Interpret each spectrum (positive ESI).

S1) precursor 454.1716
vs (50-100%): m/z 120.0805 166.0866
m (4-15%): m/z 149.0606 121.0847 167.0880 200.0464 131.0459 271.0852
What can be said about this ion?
Best ion formula, uncertain: C21H28NO10+. This ion alone may not settle the call. tR 0.5 min.
Fragment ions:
m/z 166.0866 C9H12NO2+
m/z 149.0606 C9H9O2+
m/z 120.0805 C8H10N+

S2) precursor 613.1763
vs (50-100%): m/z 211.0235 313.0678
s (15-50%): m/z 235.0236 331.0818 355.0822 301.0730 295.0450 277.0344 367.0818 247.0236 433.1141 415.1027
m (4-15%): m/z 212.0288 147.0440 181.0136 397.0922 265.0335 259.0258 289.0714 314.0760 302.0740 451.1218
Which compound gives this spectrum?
[M+H]+ of C27H32O16; best candidate, uncertain: Hydroxysafflor Yellow A, O=C1C(=C(O)C=Cc2ccc(O)cc2)C(O)=C(C2OC(CO)C(O)C(O)C2O)C(=O)C1(O)C1OC(CO)C(O)C(O)C1O. tR 2.5 min.
Ranked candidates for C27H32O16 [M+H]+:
Hydroxysafflor Yellow A, O=C1C(=C(O)C=Cc2ccc(O)cc2)C(O)=C(C2OC(CO)C(O)C(O)C2O)C(=O)C1(O)C1OC(CO)C(O)C(O)C1O: 0.67
O=C1C(=C(O)C=Cc2ccc(O)cc2)C(O)=C(C(O)C2OCC(O)C(O)C2O)C(=O)C1(O)C1OC(CO)C(O)C(O)C1O: 0.05
O=C1C(=C(O)C=Cc2ccc(O)cc2)C(O)=C(C2OC(CO)C(O)C(O)C2O)C(=O)C1(O)C1OC(O)C(O)C(CO)C1O: 0.05
other: 0.23
Fragment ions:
m/z 451.1218 C21H23O11+
m/z 433.1141 C21H21O10+
m/z 415.1027 C21H19O9+
m/z 355.0822 C19H15O7+
m/z 331.0818 C17H15O7+
m/z 295.0450 C13H11O8+
m/z 289.0714 C15H13O6+
m/z 277.0344 C13H9O7+
m/z 265.0335 C12H9O7+
m/z 247.0236 C12H7O6+
m/z 235.0236 C11H7O6+
m/z 211.0235 C9H7O6+
m/z 181.0136 C8H5O5+
m/z 147.0440 C9H7O2+

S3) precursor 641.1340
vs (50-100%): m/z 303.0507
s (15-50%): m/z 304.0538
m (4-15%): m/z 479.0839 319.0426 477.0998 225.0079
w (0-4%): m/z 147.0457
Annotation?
Tentatively Quercetin 3-glucuronide-7-glucoside, O=C(O)C1OC(Oc2c(-c3ccc(O)c(O)c3)oc3cc(OC4OC(CO)C(O)C(O)C4O)cc(O)c3c2=O)C(O)C(O)C1O or a related isomer (C27H28O18, [M+H]+). tR 3.2 min.
Fragment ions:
m/z 479.0839 C21H19O13+
m/z 303.0507 C15H11O7+

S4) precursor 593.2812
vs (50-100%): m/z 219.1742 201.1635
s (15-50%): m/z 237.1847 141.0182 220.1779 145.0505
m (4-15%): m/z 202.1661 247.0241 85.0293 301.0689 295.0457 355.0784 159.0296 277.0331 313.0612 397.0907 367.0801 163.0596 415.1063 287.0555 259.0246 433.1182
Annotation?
C27H45O14+; most likely C27H44O14 as [M+H]+. No structure assigned. tR 3.5 min.
Fragment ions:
m/z 295.0457 C13H11O8+
m/z 287.0555 C15H11O6+
m/z 277.0331 C13H9O7+
m/z 259.0246 C13H7O6+
m/z 247.0241 C12H7O6+
m/z 237.1847 C15H25O2+
m/z 219.1742 C15H23O+
m/z 201.1635 C15H21+
m/z 163.0596 C6H11O5+
m/z 159.0296 C6H7O5+
m/z 145.0505 C6H9O4+
m/z 141.0182 C6H5O4+
m/z 85.0293 C4H5O2+

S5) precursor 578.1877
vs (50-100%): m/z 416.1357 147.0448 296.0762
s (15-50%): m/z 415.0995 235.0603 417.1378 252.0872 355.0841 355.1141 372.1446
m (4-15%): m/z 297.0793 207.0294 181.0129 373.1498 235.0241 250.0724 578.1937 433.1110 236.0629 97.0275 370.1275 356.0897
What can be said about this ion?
Best ion formula, uncertain: C27H32NO13+. tR 3.7 min.
Fragment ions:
m/z 578.1937 C27H32NO13+ (precursor)
m/z 416.1357 C21H22NO8+
m/z 372.1446 C20H22NO6+
m/z 370.1275 C20H20NO6+
m/z 296.0762 C13H14NO7+
m/z 252.0872 C12H14NO5+
m/z 235.0603 C12H11O5+
m/z 235.0241 C11H7O6+
m/z 207.0294 C10H7O5+
m/z 181.0129 C8H5O5+
m/z 147.0448 C9H7O2+
m/z 97.0275 C5H5O2+

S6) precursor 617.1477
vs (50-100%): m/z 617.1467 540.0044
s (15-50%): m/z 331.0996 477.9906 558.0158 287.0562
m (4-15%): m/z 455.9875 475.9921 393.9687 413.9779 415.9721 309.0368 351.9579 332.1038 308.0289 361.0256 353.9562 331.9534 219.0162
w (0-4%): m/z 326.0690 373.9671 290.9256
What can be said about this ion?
The ion is C27H30NaO15+. Some main peaks are unassigned, so the spectrum may be mixed. tR 4.0 min.

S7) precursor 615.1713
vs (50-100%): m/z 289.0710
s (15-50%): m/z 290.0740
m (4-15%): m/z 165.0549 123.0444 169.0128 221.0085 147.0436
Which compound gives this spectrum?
Best ion formula, uncertain: C30H31O14+. tR 4.2 min.
Fragment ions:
m/z 289.0710 C15H13O6+
m/z 169.0128 C7H5O5+
m/z 165.0549 C9H9O3+
m/z 147.0436 C9H7O2+
m/z 123.0444 C7H7O2+

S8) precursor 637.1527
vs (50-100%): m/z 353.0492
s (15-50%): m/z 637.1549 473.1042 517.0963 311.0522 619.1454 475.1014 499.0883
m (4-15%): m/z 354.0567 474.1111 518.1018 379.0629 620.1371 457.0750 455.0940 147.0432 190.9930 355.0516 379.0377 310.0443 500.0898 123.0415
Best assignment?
[M+Na]+ of C30H30O14, probably O=C(O)CC(C1=C(O)C(=C(O)C=Cc2ccc(O)cc2)C(=O)C(O)(C2OC(CO)C(O)C(O)C2O)C1=O)c1ccc(O)cc1. tR 4.2 min.
Ranked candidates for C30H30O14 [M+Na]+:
O=C(O)CC(C1=C(O)C(=C(O)C=Cc2ccc(O)cc2)C(=O)C(O)(C2OC(CO)C(O)C(O)C2O)C1=O)c1ccc(O)cc1: 0.81
other: 0.19
Fragment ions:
m/z 637.1549 C30H30NaO14+ (precursor)
m/z 499.0883 C24H19O12+
m/z 473.1042 C21H22NaO11+
m/z 455.0940 C21H20NaO10+
m/z 379.0629 C15H16NaO10+
m/z 311.0522 C15H12NaO6+
m/z 147.0432 C9H7O2+
m/z 123.0415 C5H8NaO2+

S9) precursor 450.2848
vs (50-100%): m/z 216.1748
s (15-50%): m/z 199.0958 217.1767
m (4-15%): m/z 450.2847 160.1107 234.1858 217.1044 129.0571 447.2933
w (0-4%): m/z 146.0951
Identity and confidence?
Best ion formula, uncertain: C25H40NO6+. tR 5.1 min.
Fragment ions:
m/z 450.2847 C25H40NO6+ (precursor)
m/z 234.1858 C15H24NO+
m/z 216.1748 C15H22N+
m/z 199.0958 C10H15O4+

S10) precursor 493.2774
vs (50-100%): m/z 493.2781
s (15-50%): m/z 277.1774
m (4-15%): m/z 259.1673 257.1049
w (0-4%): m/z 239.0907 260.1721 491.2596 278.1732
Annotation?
Best ion formula, uncertain: C25H42NaO8+. tR 5.8 min.
Fragment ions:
m/z 493.2781 C25H42NaO8+ (precursor)
m/z 277.1774 C15H26NaO3+
m/z 259.1673 C15H24NaO2+
m/z 239.0907 C12H15O5+

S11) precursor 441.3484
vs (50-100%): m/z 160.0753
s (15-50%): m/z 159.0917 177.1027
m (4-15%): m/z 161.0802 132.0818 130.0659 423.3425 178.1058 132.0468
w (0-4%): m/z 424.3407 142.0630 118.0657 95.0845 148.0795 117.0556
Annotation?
Probably FA 18:1 amide of serotonin, C28H44N2O2, as [M+H]+. tR 9.1 min.
Fragment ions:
m/z 177.1027 C10H13N2O+
m/z 160.0753 C10H10NO+
m/z 159.0917 C10H11N2+
m/z 130.0659 C9H8N+

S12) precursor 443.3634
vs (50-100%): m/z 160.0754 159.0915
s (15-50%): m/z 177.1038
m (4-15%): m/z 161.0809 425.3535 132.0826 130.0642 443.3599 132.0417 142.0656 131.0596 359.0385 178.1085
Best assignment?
Tentatively C18 0 N-Acyl Serotonin, CCCCCCCCCCCCCCCCCC(=O)NCCc1c[nH]c2ccc(O)cc12 or a related isomer (C28H46N2O2, [M+H]+). tR 9.5 min.
Ranked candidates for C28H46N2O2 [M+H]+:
C18 0 N-Acyl Serotonin, CCCCCCCCCCCCCCCCCC(=O)NCCc1c[nH]c2ccc(O)cc12: 0.63
other: 0.37
Fragment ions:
m/z 443.3599 C28H47N2O2+ (precursor)
m/z 425.3535 C28H45N2O+ loss of H2O
m/z 160.0754 C10H10NO+
m/z 159.0915 C10H11N2+
m/z 142.0656 C10H8N+
m/z 131.0596 C8H7N2+
m/z 130.0642 C9H8N+

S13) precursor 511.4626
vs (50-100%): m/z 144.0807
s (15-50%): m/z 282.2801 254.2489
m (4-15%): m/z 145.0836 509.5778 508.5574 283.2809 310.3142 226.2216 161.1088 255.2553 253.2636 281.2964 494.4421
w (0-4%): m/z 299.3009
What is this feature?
Likely tryptamine-C24:0, CCCCCCCCCCCCCCCCCCCCCCCC(=O)NCCc1c[nH]c2ccccc12 or a close isomer (C34H58N2O, [M+H]+). Likely class: Indoles and derivatives. tR 11.2 min.
Ranked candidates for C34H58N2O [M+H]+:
tryptamine-C24:0, CCCCCCCCCCCCCCCCCCCCCCCC(=O)NCCc1c[nH]c2ccccc12: 0.73
other: 0.27
Fragment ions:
m/z 282.2801 C18H36NO+
m/z 254.2489 C16H32NO+
m/z 253.2636 C16H33N2+
m/z 144.0807 C10H10N+

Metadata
Source given for the study: food metagenome
Mass spectrometer: maXis
Material: food
Method: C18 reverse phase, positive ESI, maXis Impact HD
Extract: ethanol-water
Dataset: GFOP - Food - Plate1-26;28
